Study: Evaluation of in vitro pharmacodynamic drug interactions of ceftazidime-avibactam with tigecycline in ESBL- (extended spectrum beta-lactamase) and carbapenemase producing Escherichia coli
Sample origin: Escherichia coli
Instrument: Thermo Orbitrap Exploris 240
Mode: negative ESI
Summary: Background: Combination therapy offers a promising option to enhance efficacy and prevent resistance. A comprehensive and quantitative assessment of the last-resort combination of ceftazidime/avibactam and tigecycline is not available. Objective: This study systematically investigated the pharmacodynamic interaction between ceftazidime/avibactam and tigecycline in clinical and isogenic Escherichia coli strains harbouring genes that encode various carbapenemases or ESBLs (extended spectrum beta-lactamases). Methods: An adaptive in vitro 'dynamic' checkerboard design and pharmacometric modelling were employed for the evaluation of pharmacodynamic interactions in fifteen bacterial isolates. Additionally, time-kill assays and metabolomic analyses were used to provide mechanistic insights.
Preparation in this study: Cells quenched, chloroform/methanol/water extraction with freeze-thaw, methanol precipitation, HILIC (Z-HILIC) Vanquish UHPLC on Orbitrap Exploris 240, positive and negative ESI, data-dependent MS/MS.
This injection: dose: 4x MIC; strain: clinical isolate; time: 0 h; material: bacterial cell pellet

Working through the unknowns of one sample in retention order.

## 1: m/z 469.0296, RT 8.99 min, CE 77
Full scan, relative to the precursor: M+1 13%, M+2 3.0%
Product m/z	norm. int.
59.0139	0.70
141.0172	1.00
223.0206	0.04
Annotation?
Reads as salt cluster ion (C12H18O12Na5-). Estimated probability 0.92.

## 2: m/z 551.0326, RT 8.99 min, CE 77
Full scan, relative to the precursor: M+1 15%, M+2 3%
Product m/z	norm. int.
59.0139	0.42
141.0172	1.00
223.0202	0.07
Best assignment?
Reads as salt cluster ion (C14H21O14Na6-). Estimated probability 0.94.

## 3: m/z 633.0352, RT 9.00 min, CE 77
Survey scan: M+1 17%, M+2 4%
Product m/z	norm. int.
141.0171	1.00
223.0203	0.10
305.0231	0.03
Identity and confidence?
Reads as salt cluster ion (C16H24O16Na7-). Estimated probability 0.73.

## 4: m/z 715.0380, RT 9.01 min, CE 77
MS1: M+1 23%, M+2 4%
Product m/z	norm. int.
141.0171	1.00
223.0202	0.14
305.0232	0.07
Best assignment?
Reads as salt cluster ion (C18H27O18Na8-). Estimated probability 0.65.

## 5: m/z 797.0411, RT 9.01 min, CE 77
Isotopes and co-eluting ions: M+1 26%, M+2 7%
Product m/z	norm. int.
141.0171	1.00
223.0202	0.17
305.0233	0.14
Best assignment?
Reads as salt cluster ion (C20H30O20Na9-). Estimated probability 0.82.

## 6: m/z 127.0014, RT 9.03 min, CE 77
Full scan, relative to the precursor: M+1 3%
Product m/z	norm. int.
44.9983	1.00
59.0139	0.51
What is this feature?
Reads as salt cluster ion (C3H4O4Na-). Estimated probability 0.97.

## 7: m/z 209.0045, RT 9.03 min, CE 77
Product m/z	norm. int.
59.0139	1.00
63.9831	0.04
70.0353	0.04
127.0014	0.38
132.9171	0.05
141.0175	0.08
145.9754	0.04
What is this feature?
Reads as salt cluster ion (C5H7O6Na2-). Estimated probability 0.97.

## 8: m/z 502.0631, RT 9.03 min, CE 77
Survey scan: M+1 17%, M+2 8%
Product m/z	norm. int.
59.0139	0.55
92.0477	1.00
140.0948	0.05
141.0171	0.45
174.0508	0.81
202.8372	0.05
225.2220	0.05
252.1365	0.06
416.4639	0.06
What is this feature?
No formula scored well. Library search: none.

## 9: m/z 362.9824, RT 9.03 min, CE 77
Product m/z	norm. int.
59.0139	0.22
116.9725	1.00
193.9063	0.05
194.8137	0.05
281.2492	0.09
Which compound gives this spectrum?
Reads as salt cluster ion (C8H12O8ClNa4-). Estimated probability 0.89.

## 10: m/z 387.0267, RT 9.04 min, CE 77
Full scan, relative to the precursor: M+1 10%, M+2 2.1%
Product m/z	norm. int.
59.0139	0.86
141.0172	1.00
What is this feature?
Reads as salt cluster ion (C10H15O10Na4-). Estimated probability 0.86.

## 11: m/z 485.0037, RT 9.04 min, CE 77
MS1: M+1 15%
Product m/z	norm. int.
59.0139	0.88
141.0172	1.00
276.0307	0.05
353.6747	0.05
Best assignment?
Reads as salt cluster ion (C12H18O12Na4K-). A better scan would help confirm this. Estimated probability 0.80.

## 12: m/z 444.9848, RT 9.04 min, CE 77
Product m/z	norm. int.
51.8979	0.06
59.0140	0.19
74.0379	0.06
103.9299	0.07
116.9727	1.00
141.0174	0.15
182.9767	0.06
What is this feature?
Reads as inorganic or metal-containing ion. A better scan would help confirm this. Estimated probability 0.78.

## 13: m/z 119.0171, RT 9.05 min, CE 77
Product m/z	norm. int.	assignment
47.8983	0.02
59.0139	0.03	C2H3O2- (loss of C2H4S)
59.9674	0.07
60.9753	0.14	CHOS- (loss of C3H6O)
76.9702	0.56	CHO2S- (loss of C3H6)
94.9809	0.04
101.0067	0.09	C4H5OS- (loss of H2O)
119.0173	1.00	precursor
What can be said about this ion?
Best ion formula, uncertain: C4H7O2S-. Likely class: Sulfonyls. Estimated probability 0.51.

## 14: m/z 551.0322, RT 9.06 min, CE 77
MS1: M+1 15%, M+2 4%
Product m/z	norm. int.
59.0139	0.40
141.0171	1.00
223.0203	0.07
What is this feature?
Reads as salt cluster ion (C14H21O14Na6-). Estimated probability 0.94.

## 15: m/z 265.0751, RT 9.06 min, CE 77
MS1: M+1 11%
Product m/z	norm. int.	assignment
52.9883	0.13
59.0139	1.00	C2H3O2-
102.1398	0.09
245.8053	0.12
What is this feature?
Ion formula C10H17O6S-; adduct and structure open. A better scan would help confirm this. Estimated probability 0.91.

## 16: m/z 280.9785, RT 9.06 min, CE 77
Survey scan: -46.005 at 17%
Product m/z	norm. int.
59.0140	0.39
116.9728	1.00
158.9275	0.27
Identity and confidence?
Reads as salt cluster ion (C6H9O6ClNa3-). A better scan would help confirm this. Estimated probability 0.93.

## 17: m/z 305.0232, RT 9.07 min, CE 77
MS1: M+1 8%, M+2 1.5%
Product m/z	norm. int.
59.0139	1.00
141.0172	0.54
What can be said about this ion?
Reads as salt cluster ion (C8H12O8Na3-). Estimated probability 0.97.

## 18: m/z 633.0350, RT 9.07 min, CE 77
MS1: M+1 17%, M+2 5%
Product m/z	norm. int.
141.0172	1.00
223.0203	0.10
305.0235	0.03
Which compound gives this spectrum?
Reads as salt cluster ion (C16H24O16Na7-). Estimated probability 0.73.

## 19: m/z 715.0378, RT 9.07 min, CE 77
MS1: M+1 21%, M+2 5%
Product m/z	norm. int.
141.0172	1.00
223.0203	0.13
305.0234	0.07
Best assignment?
Reads as salt cluster ion (C18H27O18Na8-). Estimated probability 0.65.

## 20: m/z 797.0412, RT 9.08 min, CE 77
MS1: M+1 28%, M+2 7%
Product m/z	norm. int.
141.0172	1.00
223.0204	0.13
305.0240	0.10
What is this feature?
Reads as salt cluster ion (C20H30O20Na9-). Estimated probability 0.82.

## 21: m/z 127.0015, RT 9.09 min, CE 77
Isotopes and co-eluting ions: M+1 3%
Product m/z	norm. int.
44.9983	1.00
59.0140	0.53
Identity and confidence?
Reads as salt cluster ion (C3H4O4Na-). Estimated probability 0.97.

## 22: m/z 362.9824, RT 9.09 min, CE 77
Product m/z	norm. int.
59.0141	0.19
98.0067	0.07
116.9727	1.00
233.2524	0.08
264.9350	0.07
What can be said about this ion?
Reads as salt cluster ion (C8H12O8ClNa4-). Estimated probability 0.89.

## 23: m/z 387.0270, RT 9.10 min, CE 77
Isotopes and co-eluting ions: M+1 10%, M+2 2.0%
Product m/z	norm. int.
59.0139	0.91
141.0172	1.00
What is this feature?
Reads as salt cluster ion (C10H15O10Na4-). Estimated probability 0.95.

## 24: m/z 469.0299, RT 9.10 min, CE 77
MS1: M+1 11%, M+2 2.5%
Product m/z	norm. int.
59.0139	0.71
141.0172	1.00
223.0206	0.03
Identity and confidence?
Reads as salt cluster ion (C12H18O12Na5-). Estimated probability 0.92.

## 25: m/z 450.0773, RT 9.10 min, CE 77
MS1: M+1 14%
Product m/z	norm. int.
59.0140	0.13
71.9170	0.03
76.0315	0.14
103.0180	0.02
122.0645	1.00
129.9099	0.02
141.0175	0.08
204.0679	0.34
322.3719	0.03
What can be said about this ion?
Ranked ion formulas (unconfirmed): C25H15F3NO2S- 0.19. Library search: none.
